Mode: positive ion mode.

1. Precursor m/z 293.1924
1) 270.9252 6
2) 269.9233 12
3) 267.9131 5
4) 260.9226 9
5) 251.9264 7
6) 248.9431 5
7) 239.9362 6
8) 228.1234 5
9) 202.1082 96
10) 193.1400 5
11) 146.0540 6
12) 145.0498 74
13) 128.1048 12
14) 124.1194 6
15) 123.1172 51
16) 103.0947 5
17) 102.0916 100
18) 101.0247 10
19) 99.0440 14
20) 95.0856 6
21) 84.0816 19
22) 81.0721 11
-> Unassigned. Eluted at 2.6 min.

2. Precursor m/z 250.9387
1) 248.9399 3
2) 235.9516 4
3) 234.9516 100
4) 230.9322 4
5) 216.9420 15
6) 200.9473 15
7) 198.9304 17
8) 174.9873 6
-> Likely inorganic or metal-containing ion. Eluted at 2.5 min.

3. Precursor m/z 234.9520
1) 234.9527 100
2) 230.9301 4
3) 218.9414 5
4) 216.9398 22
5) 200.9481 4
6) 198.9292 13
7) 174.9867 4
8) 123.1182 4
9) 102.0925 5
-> Likely inorganic or metal-containing ion. Eluted at 2.7 min.

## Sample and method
Source: Mus musculus
MS platform: impact
Preparation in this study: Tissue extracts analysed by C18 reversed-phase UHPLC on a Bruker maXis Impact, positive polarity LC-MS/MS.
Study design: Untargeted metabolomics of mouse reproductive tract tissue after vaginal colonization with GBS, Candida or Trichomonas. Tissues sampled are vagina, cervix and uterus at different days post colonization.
Sample metadata: material: vagina; method: C18 RP-UHPLC positive maXis Impact
Keywords: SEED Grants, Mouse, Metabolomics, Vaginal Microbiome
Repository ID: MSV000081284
